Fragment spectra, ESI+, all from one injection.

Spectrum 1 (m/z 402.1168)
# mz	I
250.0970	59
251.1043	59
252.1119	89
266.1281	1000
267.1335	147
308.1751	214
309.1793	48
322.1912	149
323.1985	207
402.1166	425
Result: C20H25BrN3O+; most likely C20H24BrN3O as [M+H]+. No structure assigned. Eluted at 19.6 min.
Assigned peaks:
- 402.1166 C20H25BrN3O+ (precursor)
- 323.1985 C20H25N3O+•
- 322.1912 C20H24N3O+ (HBr lost)
- 308.1751 C19H22N3O+ (CH3Br lost)
- 266.1281 C16H16N3O+ (C4H9Br lost)

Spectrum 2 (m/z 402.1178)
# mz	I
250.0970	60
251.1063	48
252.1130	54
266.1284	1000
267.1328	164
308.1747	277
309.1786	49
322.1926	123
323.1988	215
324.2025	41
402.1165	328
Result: C20H25BrN3O+; most likely C20H24BrN3O as [M+H]+. No structure assigned. Eluted at 19.7 min.
Assigned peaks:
- 402.1165 C20H25BrN3O+ (precursor)
- 323.1988 C20H25N3O+•
- 308.1747 C19H22N3O+ (CH3Br lost)
- 266.1284 C16H16N3O+ (C4H9Br lost)
- 252.1130 C15H14N3O+ (C5H11Br lost)

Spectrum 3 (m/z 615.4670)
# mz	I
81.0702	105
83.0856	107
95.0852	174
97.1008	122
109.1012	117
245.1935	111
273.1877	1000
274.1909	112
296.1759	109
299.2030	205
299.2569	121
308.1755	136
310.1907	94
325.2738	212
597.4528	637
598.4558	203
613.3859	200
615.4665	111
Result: Low-mass fragments fit 109.1012 C8H13+, 97.1008 C7H13+, 95.0852 C7H11+, 83.0856 C6H11+, 81.0702 C6H9+. No formula scored well. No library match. Eluted at 19.7 min.

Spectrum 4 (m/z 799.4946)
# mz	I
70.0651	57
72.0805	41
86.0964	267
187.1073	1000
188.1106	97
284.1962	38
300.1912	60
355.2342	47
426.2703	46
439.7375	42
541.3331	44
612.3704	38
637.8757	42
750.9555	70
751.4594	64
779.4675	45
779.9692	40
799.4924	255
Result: Low-mass fragments fit 86.0964 C5H12N+, 70.0651 C4H8N+. No formula scored well. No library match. Eluted at 19.7 min.

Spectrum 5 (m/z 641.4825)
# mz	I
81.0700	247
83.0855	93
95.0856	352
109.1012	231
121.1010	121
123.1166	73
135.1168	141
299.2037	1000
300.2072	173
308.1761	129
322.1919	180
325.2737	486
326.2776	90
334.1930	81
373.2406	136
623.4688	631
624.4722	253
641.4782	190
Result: Tentative composition C33H69O11+. The call may need more than this one scan. Eluted at 19.8 min.

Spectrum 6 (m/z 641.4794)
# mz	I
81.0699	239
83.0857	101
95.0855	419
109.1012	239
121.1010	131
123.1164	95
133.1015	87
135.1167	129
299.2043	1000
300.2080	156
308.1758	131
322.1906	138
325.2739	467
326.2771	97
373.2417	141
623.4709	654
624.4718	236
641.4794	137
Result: Low-mass fragments fit 135.1167 C10H15+, 133.1015 C10H13+, 123.1164 C9H15+, 121.1010 C9H13+, 109.1012 C8H13+, 95.0855 C7H11+, 83.0857 C6H11+, 81.0699 C6H9+. No formula scored well. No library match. Eluted at 19.8 min.

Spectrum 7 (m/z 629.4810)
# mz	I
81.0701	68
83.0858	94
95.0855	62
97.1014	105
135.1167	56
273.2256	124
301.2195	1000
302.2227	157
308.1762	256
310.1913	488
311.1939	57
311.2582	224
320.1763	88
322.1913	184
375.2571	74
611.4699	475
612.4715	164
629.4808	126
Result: Losses from the precursor: H2O to 611.4699. Low-mass fragments fit 135.1167 C10H15+, 97.1014 C7H13+, 95.0855 C7H11+, 83.0858 C6H11+, 81.0701 C6H9+. No formula scored well. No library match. Eluted at 20.0 min.

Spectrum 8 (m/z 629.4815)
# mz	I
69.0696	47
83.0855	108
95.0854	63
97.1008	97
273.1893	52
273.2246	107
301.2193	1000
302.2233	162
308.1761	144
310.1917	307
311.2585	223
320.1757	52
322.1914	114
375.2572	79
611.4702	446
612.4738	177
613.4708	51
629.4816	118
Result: Losses from the precursor: H2O to 611.4702. Low-mass fragments fit 97.1008 C7H13+, 95.0854 C7H11+, 83.0855 C6H11+. No formula scored well. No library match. Eluted at 20.0 min.

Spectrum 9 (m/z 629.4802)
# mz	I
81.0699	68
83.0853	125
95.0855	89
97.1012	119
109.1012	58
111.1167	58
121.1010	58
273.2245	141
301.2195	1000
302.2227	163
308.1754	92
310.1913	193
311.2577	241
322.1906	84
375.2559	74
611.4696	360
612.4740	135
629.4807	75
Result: Losses from the precursor: H2O to 611.4696. Low-mass fragments fit 121.1010 C9H13+, 111.1167 C8H15+, 109.1012 C8H13+, 97.1012 C7H13+, 95.0855 C7H11+, 83.0853 C6H11+, 81.0699 C6H9+. No formula scored well. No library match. Eluted at 20.1 min.

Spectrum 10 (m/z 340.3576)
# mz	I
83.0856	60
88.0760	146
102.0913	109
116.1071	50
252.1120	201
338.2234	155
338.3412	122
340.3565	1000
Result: C22H46NO+; most likely C22H45NO as [M+H]+. No structure assigned. Eluted at 20.1 min.

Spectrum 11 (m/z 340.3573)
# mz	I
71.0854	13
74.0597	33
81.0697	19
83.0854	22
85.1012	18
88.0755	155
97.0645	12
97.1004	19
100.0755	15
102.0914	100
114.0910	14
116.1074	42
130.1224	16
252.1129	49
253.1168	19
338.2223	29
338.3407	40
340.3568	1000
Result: [M+H]+ of C22H45NO; a weak lead is Docosanamide, CCCCCCCCCCCCCCCCCCCCCC(N)=O or something close to it. Eluted at 20.1 min.
Possible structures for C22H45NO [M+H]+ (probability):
- Docosanamide, CCCCCCCCCCCCCCCCCCCCCC(N)=O (69%)
- something else (31%)
Assigned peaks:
- 340.3568 C22H46NO+ (precursor)
- 130.1224 C7H16NO+
- 116.1074 C6H14NO+
- 114.0910 C6H12NO+
- 102.0914 C5H12NO+
- 100.0755 C5H10NO+
- 97.1004 C7H13+
- 97.0645 C6H9O+
- 88.0755 C4H10NO+
- 85.1012 C6H13+
- 83.0854 C6H11+
- 81.0697 C6H9+
- 74.0597 C3H8NO+
- 71.0854 C5H11+

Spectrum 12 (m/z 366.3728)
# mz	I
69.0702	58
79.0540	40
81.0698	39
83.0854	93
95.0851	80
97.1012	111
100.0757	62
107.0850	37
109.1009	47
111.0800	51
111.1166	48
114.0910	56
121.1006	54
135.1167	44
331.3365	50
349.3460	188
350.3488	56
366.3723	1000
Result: C24H48NO+; most likely C24H47NO as [M+H]+. No structure assigned. Eluted at 20.2 min.
Assigned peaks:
- 366.3723 C24H48NO+ (precursor)
- 349.3460 C24H45O+ (NH3 lost)
- 331.3365 C24H43+ (H2O + NH3 lost)
- 135.1167 C10H15+
- 121.1006 C9H13+
- 114.0910 C6H12NO+
- 111.1166 C8H15+
- 111.0800 C7H11O+
- 109.1009 C8H13+
- 107.0850 C8H11+
- 100.0757 C5H10NO+
- 97.1012 C7H13+
- 95.0851 C7H11+
- 83.0854 C6H11+
- 81.0698 C6H9+
- 79.0540 C6H7+
- 69.0702 C5H9+

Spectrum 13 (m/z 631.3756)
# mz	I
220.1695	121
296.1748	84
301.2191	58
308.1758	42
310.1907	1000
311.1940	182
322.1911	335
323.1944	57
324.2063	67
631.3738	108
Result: Tentative composition C39H47N6O2+. Eluted at 20.2 min.
Assigned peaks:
- 631.3738 C39H47N6O2+ (precursor)
- 324.2063 C20H26N3O+
- 322.1911 C20H24N3O+
- 310.1907 C19H24N3O+
- 308.1758 C19H22N3O+
- 296.1748 C18H22N3O+
- 220.1695 C14H22NO+

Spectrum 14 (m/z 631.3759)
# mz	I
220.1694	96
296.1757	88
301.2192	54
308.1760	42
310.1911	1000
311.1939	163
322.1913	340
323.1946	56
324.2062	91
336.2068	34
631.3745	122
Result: Tentative composition C39H47N6O2+. Eluted at 20.2 min.
Assigned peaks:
- 631.3745 C39H47N6O2+ (precursor)
- 324.2062 C20H26N3O+
- 322.1913 C20H24N3O+
- 310.1911 C19H24N3O+
- 308.1760 C19H22N3O+
- 296.1757 C18H22N3O+
- 220.1694 C14H22NO+

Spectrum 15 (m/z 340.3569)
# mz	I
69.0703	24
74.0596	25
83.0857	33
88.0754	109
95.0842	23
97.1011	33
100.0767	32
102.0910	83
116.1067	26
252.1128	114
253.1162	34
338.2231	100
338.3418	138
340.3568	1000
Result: C22H46NO+; most likely C22H45NO as [M+H]+. No structure assigned. Eluted at 20.3 min.

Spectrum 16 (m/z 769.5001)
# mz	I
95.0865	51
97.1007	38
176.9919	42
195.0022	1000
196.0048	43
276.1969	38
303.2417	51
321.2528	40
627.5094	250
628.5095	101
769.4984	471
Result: C40H75NaO10P+; most likely C40H75O10P as [M+Na]+. No structure assigned. Eluted at 20.3 min.
Assigned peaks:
- 769.4984 C40H75NaO10P+ (precursor)
- 195.0022 C3H9NaO6P+
- 176.9919 C3H7NaO5P+

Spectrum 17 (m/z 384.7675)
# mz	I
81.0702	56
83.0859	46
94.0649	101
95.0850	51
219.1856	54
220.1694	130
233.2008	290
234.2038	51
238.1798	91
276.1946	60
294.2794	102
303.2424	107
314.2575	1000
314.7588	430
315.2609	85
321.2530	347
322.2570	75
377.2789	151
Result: Low-mass fragments fit 95.0850 C7H11+, 94.0649 C6H8N+, 81.0702 C6H9+. No formula scored well. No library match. Eluted at 20.3 min.

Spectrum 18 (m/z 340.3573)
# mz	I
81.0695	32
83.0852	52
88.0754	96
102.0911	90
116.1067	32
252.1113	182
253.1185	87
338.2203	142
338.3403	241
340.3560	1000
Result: C22H46NO+; most likely C22H45NO as [M+H]+. No structure assigned. Eluted at 20.3 min.

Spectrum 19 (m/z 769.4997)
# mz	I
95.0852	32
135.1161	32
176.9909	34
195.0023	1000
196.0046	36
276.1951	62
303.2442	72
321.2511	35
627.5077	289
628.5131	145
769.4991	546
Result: C40H75NaO10P+; most likely C40H75O10P as [M+Na]+. No structure assigned. Eluted at 20.3 min.
Assigned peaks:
- 769.4991 C40H75NaO10P+ (precursor)
- 195.0023 C3H9NaO6P+

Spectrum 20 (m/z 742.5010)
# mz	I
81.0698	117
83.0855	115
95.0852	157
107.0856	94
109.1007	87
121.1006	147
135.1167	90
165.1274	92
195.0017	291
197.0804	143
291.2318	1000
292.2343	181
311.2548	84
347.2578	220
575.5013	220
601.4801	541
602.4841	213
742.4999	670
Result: Tentative composition C40H73NO9P+. Another ion of the same compound would help confirm this. Eluted at 20.4 min.
Assigned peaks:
- 742.4999 C40H73NO9P+ (precursor)
- 575.5013 C37H67O4+ (C3H6NO5P lost)
- 347.2578 C22H35O3+
- 291.2318 C19H31O2+
- 197.0804 C10H13O4+
- 165.1274 C11H17O+
- 135.1167 C10H15+
- 121.1006 C9H13+
- 109.1007 C8H13+
- 107.0856 C8H11+
- 95.0852 C7H11+
- 83.0855 C6H11+
- 81.0698 C6H9+

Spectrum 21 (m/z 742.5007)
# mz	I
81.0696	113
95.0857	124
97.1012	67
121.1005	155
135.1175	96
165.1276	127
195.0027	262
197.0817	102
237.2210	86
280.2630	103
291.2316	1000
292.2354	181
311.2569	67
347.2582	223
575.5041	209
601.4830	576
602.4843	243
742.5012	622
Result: Losses from the precursor: C2H8NO4P to 601.4830. Low-mass fragments fit 165.1276 C11H17O+, 97.1012 C7H13+, 95.0857 C7H11+, 81.0696 C6H9+. No formula scored well. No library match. Eluted at 20.4 min.

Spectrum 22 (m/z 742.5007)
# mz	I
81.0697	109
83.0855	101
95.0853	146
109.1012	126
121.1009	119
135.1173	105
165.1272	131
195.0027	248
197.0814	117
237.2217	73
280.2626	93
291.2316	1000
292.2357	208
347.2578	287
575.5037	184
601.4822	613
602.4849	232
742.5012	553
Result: Losses from the precursor: C2H8NO4P to 601.4822. Low-mass fragments fit 165.1272 C11H17O+, 121.1009 C9H13+, 109.1012 C8H13+, 95.0853 C7H11+, 83.0855 C6H11+, 81.0697 C6H9+. No formula scored well. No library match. Eluted at 20.4 min.

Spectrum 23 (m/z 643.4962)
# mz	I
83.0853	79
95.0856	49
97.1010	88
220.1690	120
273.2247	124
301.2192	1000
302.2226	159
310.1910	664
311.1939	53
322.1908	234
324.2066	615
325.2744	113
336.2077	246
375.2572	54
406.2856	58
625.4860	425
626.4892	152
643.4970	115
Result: Losses from the precursor: H2O to 625.4860. Low-mass fragments fit 97.1010 C7H13+, 83.0853 C6H11+. No formula scored well. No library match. Eluted at 20.5 min.

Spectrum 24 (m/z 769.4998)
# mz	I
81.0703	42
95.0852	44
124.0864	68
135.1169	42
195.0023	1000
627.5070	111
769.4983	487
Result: Tentative composition C40H75NaO10P+. Eluted at 20.6 min.
Assigned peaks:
- 769.4983 C40H75NaO10P+ (precursor)
- 195.0023 C3H9NaO6P+
- 135.1169 C10H15+
- 95.0852 C7H11+
- 81.0703 C6H9+

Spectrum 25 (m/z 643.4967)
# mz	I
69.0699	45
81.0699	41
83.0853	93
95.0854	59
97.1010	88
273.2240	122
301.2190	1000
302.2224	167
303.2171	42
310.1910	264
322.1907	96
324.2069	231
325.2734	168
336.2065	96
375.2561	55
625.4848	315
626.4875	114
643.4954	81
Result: Low-mass fragments fit 97.1010 C7H13+, 95.0854 C7H11+, 83.0853 C6H11+. No formula scored well. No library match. Eluted at 20.6 min.

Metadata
Species: Pseudoalteromonas
Acquired on: impact II
Study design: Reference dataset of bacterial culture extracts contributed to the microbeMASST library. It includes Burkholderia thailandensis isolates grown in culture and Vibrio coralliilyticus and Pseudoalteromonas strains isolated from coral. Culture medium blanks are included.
Sample: material: bacterial culture from coral isolate; extract: dried (lyophilized) material
